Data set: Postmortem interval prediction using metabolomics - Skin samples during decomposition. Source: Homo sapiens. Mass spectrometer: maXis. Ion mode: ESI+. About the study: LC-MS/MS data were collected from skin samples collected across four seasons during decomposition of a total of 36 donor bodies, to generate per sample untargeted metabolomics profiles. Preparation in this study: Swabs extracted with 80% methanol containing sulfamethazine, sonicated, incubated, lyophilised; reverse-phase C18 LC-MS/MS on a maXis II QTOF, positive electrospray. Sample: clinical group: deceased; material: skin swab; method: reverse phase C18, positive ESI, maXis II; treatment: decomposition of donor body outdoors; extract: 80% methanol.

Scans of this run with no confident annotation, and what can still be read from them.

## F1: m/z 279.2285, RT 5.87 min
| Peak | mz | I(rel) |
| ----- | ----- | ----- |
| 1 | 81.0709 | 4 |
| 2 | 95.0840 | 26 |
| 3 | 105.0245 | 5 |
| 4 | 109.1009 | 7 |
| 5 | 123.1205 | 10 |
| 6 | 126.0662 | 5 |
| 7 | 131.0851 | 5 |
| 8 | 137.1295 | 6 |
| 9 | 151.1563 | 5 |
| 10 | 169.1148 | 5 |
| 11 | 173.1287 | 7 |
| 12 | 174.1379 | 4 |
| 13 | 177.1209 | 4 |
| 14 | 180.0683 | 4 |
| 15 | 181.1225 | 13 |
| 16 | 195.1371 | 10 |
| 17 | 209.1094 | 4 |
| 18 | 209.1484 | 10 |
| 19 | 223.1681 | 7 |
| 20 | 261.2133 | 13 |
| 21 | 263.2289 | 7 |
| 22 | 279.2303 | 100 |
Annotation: Ion formula C18H31O2+; adduct and structure open. A better scan would help confirm this.

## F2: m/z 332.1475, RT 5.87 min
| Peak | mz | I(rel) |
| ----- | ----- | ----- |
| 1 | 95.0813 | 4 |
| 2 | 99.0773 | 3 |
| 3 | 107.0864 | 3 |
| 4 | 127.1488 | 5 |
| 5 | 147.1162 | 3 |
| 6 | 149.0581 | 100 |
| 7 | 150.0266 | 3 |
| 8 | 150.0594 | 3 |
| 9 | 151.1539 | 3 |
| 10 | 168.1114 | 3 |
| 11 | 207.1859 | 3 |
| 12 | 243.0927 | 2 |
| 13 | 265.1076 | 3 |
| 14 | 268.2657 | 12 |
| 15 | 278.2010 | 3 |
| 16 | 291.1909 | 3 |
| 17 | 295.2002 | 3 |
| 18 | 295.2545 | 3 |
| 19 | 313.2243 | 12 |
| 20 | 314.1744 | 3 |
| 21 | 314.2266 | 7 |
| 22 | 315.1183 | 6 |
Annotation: Best ion formula, uncertain: C18H22NO5+.
Assigned peaks: 149.0581 = C9H9O2+

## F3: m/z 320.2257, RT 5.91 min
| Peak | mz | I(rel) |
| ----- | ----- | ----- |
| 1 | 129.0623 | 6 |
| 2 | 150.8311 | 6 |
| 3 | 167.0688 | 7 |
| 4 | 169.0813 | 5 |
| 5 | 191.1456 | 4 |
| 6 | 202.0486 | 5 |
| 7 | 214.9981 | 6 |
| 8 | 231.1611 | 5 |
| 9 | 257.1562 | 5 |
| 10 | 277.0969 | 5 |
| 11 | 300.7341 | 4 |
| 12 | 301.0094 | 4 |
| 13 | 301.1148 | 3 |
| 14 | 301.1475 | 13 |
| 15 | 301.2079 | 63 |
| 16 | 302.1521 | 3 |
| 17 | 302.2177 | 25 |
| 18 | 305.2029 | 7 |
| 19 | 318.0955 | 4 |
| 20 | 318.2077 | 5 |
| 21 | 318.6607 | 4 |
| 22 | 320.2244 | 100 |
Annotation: Best ion formula, uncertain: C20H31O3+. What was isolated is the M+1 isotope of that ion.
